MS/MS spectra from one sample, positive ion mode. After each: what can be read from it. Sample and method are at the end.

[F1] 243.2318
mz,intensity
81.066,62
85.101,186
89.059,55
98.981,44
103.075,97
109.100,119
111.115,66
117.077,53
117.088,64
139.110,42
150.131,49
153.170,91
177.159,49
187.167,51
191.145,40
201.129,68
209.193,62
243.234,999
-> C15H31O2+; most likely C15H30O2 as [M+H]+. No structure assigned. RT 9.3 min.

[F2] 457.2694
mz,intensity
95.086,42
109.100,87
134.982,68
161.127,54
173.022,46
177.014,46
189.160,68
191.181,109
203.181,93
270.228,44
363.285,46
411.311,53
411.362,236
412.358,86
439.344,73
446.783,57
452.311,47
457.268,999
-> Small ions: 95.086 C7H11+. Formula: undetermined. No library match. RT 9.2 min.

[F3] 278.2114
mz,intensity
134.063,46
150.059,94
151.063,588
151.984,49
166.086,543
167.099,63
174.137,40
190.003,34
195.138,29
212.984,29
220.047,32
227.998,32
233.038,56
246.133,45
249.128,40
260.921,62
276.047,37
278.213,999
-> Tentatively 2-Ethylhexyl 4-(dimethylamino)benzoate, CCCCC(CC)COC(=O)c1ccc(N(C)C)cc1 or a related isomer (C17H27NO2, [M+H]+). This scan alone may not settle the call. RT 9.3 min.
Assigned peaks: 278.213 precursor; 195.138 C12H19O2+ loss of C5H9N; 166.086 C9H12NO2+
Ranked candidates for C17H27NO2 [M+H]+: 2-Ethylhexyl 4-(dimethylamino)benzoate, CCCCC(CC)COC(=O)c1ccc(N(C)C)cc1 0.39; Terbucarb, CNC(=O)Oc1c(C(C)(C)C)cc(C)cc1C(C)(C)C 0.08; something else 0.53

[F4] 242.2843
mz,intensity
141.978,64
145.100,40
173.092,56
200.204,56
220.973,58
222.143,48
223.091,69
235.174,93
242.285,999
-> Ion formula probably C16H36N+. RT 9.2 min.

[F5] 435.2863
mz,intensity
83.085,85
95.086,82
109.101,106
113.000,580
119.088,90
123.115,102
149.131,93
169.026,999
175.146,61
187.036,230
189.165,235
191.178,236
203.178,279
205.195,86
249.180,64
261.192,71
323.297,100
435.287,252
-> Ion formula probably C22H44O6P+. RT 9.2 min.
Assigned peaks: 435.287 precursor; 205.195 C15H25+; 203.178 C15H23+; 191.178 C14H23+; 189.165 C14H21+; 187.036 C4H12O6P+; 169.026 C4H10O5P+; 149.131 C11H17+; 123.115 C9H15+; 113.000 CH6O4P+; 109.101 C8H13+; 95.086 C7H11+; 83.085 C6H11+
Ranked candidates for C22H43O6P [M+H]+: CCCCCC=CCC=CCCCCCCCCOCC(O)COP(=O)(O)OC (in silico) 0.17; something else 0.83

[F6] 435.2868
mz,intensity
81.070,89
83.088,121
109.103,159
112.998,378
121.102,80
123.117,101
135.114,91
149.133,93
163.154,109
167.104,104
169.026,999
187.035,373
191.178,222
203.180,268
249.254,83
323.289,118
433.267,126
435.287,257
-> Ion formula probably C22H44O6P+. RT 9.1 min.
Assigned peaks: 435.287 precursor; 203.180 C15H23+; 191.178 C14H23+; 187.035 C4H12O6P+; 169.026 C4H10O5P+; 149.133 C11H17+; 123.117 C9H15+; 121.102 C9H13+; 112.998 CH6O4P+; 81.070 C6H9+
Ranked candidates for C22H43O6P [M+H]+: CCCCCC=CCC=CCCCCCCCCOCC(O)COP(=O)(O)OC (in silico) 0.17; something else 0.83

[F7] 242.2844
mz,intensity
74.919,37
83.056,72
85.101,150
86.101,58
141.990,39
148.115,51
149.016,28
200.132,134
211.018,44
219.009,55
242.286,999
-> Composition C16H36N+; not identified further. RT 9.2 min.

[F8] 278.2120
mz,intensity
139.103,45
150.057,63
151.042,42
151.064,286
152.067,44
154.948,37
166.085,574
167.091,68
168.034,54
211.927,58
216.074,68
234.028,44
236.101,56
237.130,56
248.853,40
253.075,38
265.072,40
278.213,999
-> Tentatively 2-Ethylhexyl 4-(dimethylamino)benzoate, CCCCC(CC)COC(=O)c1ccc(N(C)C)cc1 or a related isomer (C17H27NO2, [M+H]+). Likely class: Benzene and substituted derivatives. This scan alone may not settle the call. RT 9.3 min.
Assigned peaks: 278.213 precursor; 166.085 C9H12NO2+
Ranked candidates for C17H27NO2 [M+H]+: 2-Ethylhexyl 4-(dimethylamino)benzoate, CCCCC(CC)COC(=O)c1ccc(N(C)C)cc1 0.39; Terbucarb, CNC(=O)Oc1c(C(C)(C)C)cc(C)cc1C(C)(C)C 0.11; something else 0.50

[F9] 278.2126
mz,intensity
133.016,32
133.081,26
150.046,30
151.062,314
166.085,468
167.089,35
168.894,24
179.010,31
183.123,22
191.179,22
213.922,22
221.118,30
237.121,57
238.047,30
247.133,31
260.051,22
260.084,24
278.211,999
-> Tentatively 2-Ethylhexyl 4-(dimethylamino)benzoate, CCCCC(CC)COC(=O)c1ccc(N(C)C)cc1 or a related isomer (C17H27NO2, [M+H]+). This scan alone may not settle the call. RT 9.3 min.
Assigned peaks: 278.211 precursor; 191.179 C14H23+ loss of C3H5NO2; 166.085 C9H12NO2+
Ranked candidates for C17H27NO2 [M+H]+: 2-Ethylhexyl 4-(dimethylamino)benzoate, CCCCC(CC)COC(=O)c1ccc(N(C)C)cc1 0.39; Terbucarb, CNC(=O)Oc1c(C(C)(C)C)cc(C)cc1C(C)(C)C 0.11; something else 0.50

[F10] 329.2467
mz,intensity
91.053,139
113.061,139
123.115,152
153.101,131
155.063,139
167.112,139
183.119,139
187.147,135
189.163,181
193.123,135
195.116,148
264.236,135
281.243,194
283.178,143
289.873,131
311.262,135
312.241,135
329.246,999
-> Ion formula probably C22H33O2+. Much of the strong signal is not assigned to this ion. RT 9.3 min.

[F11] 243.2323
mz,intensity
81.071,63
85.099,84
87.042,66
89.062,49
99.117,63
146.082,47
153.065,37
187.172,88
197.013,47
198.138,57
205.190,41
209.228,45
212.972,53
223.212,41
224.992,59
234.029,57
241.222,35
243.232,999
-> Composition C15H31O2+; not identified further. This scan alone may not settle the call. RT 9.4 min.

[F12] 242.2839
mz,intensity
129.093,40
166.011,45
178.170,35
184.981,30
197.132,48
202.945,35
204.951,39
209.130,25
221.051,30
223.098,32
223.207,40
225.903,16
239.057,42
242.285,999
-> Ion formula probably C16H36N+. RT 9.3 min.

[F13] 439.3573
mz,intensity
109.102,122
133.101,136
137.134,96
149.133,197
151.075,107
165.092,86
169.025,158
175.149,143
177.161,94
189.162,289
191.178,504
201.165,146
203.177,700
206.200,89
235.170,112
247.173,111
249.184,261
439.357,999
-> Composition C30H47O2+; not identified further. RT 9.1 min.
Assigned peaks: 439.357 precursor; 249.184 C16H25O2+; 235.170 C15H23O2+; 191.178 C14H23+; 189.162 C14H21+; 175.149 C13H19+; 165.092 C10H13O2+; 151.075 C9H11O2+; 149.133 C11H17+; 133.101 C10H13+; 109.102 C8H13+

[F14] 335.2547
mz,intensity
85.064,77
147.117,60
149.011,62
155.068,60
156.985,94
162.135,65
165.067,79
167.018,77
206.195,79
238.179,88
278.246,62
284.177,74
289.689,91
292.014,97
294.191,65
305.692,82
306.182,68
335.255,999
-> Ion formula probably C19H36NaO3+. This ion alone may not settle the call. RT 9.1 min.

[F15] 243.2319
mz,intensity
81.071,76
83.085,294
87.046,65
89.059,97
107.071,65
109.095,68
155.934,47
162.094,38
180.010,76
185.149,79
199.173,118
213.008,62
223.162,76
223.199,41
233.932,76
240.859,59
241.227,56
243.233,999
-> C15H31O2+; most likely C15H30O2 as [M+H]+. No structure assigned. RT 9.4 min.

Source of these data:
Sample origin: Mus musculus
Mass spectrometer: maXis
Preparation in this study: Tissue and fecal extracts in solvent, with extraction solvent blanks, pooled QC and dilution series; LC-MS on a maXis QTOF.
Sample: material: cecum
Dataset: CalTech murine model autism study
Tags: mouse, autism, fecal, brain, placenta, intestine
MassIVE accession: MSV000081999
